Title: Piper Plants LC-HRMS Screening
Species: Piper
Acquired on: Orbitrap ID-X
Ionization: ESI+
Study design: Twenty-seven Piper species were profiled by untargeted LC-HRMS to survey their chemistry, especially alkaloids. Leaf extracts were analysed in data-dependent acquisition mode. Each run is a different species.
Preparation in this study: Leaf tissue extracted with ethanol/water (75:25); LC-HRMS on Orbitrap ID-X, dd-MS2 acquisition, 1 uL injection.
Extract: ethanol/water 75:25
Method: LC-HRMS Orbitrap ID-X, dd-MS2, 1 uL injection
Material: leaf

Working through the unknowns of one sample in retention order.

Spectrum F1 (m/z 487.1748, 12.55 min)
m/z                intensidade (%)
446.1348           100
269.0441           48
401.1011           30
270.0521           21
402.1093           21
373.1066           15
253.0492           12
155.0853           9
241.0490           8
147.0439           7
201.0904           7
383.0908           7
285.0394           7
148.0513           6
Candidate ion formulas, none certain: C29H27O7+, score 0.84. Under C29H27O7+: fragments: 401.1011 C24H17O6+, 383.0908 C24H15O5+, 373.1066 C23H17O5+, 285.0394 C15H9O6+, 269.0441 C15H9O5+, 253.0492 C15H9O4+, 241.0490 C14H9O4+, 201.0904 C13H13O2+, 155.0853 C12H11+, 147.0439 C9H7O2+.

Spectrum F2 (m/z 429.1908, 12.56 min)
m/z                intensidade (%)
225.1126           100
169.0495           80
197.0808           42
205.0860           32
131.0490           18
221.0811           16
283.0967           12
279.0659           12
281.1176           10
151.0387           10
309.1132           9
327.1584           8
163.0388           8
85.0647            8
Tentative composition C24H29O7+. Confidence 0.63.
Annotated peaks: 85.0647: C5H9O+; 131.0490: C9H7O+; 151.0387: C8H7O3+; 163.0388: C9H7O3+; 169.0495: C8H9O4+; 197.0808: C10H13O4+; 205.0860: C12H13O3+; 221.0811: C12H13O4+; 225.1126: C12H17O4+; 281.1176: C18H17O3+; 283.0967: C17H15O4+; 327.1584: C20H23O4+

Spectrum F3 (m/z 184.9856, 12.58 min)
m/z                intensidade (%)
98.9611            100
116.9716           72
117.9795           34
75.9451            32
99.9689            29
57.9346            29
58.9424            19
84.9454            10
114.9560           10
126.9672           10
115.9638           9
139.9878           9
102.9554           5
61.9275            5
Likely inorganic or metal-containing ion. Confidence 0.80.

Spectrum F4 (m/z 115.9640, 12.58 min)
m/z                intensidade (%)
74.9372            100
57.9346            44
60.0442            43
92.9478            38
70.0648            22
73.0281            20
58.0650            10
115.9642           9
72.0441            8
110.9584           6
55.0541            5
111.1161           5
Likely nickel adduct ion: NiC2H4NO+. Confidence 0.86.

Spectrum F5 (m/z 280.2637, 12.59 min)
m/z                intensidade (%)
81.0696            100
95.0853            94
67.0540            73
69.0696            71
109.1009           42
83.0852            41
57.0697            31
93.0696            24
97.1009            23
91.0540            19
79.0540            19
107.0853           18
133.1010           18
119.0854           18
Composition C18H34NO+; not identified further. Likely class: Fatty Acyls. Confidence 1.00.
Annotated peaks: 57.0697: C4H9+; 67.0540: C5H7+; 69.0696: C5H9+; 79.0540: C6H7+; 81.0696: C6H9+; 83.0852: C6H11+; 91.0540: C7H7+; 93.0696: C7H9+; 95.0853: C7H11+; 97.1009: C7H13+; 107.0853: C8H11+; 109.1009: C8H13+; 119.0854: C9H11+; 133.1010: C10H13+

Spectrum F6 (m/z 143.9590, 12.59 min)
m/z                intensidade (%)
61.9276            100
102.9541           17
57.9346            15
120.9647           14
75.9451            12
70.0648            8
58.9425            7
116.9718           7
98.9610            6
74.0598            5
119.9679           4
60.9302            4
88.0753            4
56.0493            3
Likely inorganic or metal-containing ion. Confidence 0.80.

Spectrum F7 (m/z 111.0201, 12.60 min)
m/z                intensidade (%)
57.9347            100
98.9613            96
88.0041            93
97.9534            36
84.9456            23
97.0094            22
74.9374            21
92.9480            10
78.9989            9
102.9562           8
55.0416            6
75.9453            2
Likely inorganic or metal-containing ion. Confidence 0.80.

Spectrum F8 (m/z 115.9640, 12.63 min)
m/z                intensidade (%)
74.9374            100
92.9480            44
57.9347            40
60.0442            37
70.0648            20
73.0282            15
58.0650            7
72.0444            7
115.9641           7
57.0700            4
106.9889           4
Likely nickel adduct ion: NiC2H4NO+. Confidence 0.86.

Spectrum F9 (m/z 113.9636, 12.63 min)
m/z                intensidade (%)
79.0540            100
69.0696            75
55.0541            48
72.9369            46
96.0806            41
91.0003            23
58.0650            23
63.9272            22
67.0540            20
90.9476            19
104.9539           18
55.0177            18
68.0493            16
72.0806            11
No confident match or formula.

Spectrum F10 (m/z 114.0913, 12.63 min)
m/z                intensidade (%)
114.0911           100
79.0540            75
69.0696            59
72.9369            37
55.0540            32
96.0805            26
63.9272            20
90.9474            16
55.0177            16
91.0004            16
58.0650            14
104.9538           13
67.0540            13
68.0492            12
C6H12NO+; most likely C6H11NO as [M+H]+. No structure assigned. Confidence 0.79.
Chance of each structure: Caprolactam, OC1=NCCCCC1 as [M+H]+: 12%; Aminocaproic acid, NCCCCCC(=O)O as [M+H-H2O]+: 4%; Leucine, CC(C)CC(N)C(=O)O as [M+H-H2O]+: 4%; 3-iminohexan-2-one, CCCC(=N)C(C)=O as [M+H]+: 3%; something else: 77%
Annotated peaks: 55.0177: C3H3O+; 55.0540: C4H7+; 58.0650: C3H8N+; 67.0540: C5H7+; 68.0492: C4H6N+; 69.0696: C5H9+; 79.0540: C6H7+; 96.0805: C6H10N+; 114.0911: C6H12NO+ precursor

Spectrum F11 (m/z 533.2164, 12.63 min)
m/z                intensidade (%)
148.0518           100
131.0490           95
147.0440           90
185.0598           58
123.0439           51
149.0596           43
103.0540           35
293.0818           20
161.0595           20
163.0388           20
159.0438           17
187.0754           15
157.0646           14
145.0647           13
Fragments with one fitting formula: 123.0439 C7H7O2+, 103.0540 C8H7+. Candidate ion formulas, none certain: C26H38NaO8S+, score 0.09.

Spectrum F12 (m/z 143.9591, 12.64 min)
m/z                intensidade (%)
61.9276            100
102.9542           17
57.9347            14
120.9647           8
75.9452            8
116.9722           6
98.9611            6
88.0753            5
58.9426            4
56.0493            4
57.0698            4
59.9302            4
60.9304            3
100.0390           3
Likely inorganic or metal-containing ion. Confidence 0.80.

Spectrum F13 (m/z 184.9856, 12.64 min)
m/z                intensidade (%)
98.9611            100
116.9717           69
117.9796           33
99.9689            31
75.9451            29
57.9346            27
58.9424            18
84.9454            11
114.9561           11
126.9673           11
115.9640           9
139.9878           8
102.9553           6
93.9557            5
Likely inorganic or metal-containing ion. Confidence 0.80.

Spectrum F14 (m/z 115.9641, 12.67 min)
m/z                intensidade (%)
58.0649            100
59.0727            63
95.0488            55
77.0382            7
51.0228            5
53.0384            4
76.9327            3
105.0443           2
Unassigned.

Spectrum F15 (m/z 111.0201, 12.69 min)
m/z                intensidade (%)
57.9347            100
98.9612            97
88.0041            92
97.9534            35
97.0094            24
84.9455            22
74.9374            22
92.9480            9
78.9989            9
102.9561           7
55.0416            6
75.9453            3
Likely inorganic or metal-containing ion. Confidence 0.80.

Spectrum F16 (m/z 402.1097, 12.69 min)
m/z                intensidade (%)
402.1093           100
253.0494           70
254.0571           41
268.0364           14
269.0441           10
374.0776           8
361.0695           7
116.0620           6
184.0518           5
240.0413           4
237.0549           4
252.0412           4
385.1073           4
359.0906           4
Precursor loses C2H4 to 374.0776. Candidate ion formulas, none certain: C20H21NO6P+, score 0.17; C21H21ClNO5+, score 0.08.

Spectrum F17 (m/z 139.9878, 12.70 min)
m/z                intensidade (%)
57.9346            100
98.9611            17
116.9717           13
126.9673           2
Likely inorganic or metal-containing ion. Confidence 0.80.

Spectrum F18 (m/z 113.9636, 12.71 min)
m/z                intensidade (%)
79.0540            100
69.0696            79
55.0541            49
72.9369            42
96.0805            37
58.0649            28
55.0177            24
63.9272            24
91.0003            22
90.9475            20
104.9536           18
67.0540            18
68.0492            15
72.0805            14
Unassigned.

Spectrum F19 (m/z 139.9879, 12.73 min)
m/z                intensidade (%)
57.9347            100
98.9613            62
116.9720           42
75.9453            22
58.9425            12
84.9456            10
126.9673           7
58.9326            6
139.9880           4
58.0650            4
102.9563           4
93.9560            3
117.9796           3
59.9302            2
Likely inorganic or metal-containing ion. Confidence 0.80.

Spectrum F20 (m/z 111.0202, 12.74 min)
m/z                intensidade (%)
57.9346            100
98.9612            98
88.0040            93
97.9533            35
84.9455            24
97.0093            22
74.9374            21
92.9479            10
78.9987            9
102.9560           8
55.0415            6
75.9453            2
Likely inorganic or metal-containing ion. Confidence 0.80.

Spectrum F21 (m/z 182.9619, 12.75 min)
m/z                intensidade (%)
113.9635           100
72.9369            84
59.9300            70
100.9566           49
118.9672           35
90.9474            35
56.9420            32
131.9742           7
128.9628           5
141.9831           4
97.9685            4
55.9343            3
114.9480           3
Likely inorganic or metal-containing ion. Confidence 0.80.

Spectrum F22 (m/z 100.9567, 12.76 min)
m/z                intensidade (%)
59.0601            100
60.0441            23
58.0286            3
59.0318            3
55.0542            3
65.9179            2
No confident match or formula.

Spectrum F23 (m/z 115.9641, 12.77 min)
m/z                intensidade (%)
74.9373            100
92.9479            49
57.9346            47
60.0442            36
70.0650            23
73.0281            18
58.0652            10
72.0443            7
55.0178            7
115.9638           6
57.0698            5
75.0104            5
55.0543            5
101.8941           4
Likely nickel adduct ion: NiC2H4NO+. Confidence 0.86.

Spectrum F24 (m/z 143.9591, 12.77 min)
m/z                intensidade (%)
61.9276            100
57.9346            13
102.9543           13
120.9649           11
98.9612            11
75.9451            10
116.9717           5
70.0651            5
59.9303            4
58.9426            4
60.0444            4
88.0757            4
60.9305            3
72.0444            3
Likely inorganic or metal-containing ion. Confidence 0.80.

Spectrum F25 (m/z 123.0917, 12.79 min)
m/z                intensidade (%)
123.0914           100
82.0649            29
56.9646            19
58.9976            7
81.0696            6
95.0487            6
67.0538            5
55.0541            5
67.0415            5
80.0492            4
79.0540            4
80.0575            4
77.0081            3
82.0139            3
Fragments with one fitting formula: 82.0649 C5H8N+, 81.0696 C6H9+, 80.0492 C5H6N+, 79.0540 C6H7+, 67.0538 C5H7+, 55.0541 C4H7+.

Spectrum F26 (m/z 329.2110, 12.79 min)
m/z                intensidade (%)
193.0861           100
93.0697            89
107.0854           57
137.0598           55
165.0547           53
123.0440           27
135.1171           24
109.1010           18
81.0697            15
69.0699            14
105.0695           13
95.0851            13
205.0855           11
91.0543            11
C21H29O3+; most likely C21H28O3 as [M+H]+. No structure assigned. Confidence 0.84.
Chance of each structure for C21H28O3 [M+H]+: C=C(C)C1CCC(C)=CC1C1=C(O)C(=O)C(CCCCC)=CC1=O: 30%; CCOC1=CC2CC23C(=O)CC2=C(C)CCC(C(=O)C3C1)C2(C)C: 14%; CCCCCC1=CC(=O)C2=C(OC(C)(C)C3CCC(C)=CC23)C1=O: 12%; something else: 44%
Annotated peaks: 69.0699: C5H9+; 81.0697: C6H9+; 91.0543: C7H7+; 93.0697: C7H9+; 95.0851: C7H11+; 105.0695: C8H9+; 107.0854: C8H11+; 109.1010: C8H13+; 123.0440: C7H7O2+; 135.1171: C10H15+; 137.0598: C8H9O2+; 165.0547: C9H9O3+; 193.0861: C11H13O3+; 205.0855: C12H13O3+

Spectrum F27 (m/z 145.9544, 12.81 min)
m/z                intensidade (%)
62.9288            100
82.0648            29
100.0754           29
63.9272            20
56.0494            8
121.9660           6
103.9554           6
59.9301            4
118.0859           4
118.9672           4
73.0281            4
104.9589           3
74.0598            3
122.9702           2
No annotation.

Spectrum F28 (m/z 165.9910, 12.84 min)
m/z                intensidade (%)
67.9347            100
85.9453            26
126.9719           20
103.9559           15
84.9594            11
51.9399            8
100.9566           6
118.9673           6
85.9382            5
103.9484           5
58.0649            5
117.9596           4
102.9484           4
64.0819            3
Likely inorganic or metal-containing ion. Confidence 0.80.

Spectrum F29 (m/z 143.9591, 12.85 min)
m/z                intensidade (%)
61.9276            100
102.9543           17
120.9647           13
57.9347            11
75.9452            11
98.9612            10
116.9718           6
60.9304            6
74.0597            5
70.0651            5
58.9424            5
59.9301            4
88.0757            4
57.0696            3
Likely inorganic or metal-containing ion. Confidence 0.80.
